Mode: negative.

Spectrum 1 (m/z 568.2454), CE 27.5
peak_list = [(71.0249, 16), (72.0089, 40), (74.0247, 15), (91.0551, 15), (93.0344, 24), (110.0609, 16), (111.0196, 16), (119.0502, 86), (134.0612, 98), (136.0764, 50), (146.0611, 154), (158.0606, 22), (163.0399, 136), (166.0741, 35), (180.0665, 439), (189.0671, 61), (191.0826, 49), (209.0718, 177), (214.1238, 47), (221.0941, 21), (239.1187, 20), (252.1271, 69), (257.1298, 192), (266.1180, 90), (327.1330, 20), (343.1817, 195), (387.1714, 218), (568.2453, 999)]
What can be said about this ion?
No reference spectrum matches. Formula: undetermined. Small ions: 166.0741 C6H8N5O-, 93.0344 C6H5O-, 72.0089 C2H2NO2-.

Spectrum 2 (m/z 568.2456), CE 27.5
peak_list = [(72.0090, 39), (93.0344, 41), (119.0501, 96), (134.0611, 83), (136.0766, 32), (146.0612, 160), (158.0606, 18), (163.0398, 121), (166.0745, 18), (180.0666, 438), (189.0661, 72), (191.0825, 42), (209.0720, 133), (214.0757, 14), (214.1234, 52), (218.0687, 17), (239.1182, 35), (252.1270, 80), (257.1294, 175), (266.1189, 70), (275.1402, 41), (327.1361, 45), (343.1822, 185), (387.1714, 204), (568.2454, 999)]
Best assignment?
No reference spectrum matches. Ranked ion formulas (unconfirmed): C33H34N3O6- (93% of fragment height). The first would be C33H35N3O6 as [M-H]-. If C33H34N3O6-: peaks explained: 387.1714 C24H23N2O3-, 343.1822 C23H23N2O-, 327.1361 C18H19N2O4-, 275.1402 C15H19N2O3-, 266.1189 C17H16NO2-, 257.1294 C15H17N2O2-, 214.1234 C14H16NO-, 209.0720 C13H9N2O-, 191.0825 C10H11N2O2-, 180.0666 C9H10NO3-, 163.0398 C9H7O3-, 158.0606 C10H8NO-, 146.0612 C9H8NO-, 136.0766 C8H10NO-, 134.0611 C8H8NO-, 119.0501 C8H7O-, 93.0344 C6H5O-, 72.0090 C2H2NO2-.

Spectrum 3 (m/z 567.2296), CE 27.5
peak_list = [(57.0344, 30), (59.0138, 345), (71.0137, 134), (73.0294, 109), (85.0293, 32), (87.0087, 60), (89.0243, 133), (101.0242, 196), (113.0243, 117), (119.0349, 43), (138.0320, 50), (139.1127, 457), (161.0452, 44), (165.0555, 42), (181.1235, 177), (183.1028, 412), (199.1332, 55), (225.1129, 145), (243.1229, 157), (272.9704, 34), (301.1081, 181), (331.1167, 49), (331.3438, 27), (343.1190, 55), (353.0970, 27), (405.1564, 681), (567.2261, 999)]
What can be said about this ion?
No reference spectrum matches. Formula: undetermined. Losses from the precursor: C12H20O10 to 243.1229. Small ions: 139.1127 C9H15O-, 113.0243 C5H5O3-, 101.0242 C4H5O3-, 89.0243 C3H5O3-, 87.0087 C3H3O3-, 73.0294 C3H5O2-, 71.0137 C3H3O2-, 59.0138 C2H3O2-. Possible markers: 113.0243 (hexuronic acid or hexose fragment), 89.0243 (lactate).

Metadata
Species named by the depositors: Selaginella moellendorffii
MS platform: Q Exactive
Project: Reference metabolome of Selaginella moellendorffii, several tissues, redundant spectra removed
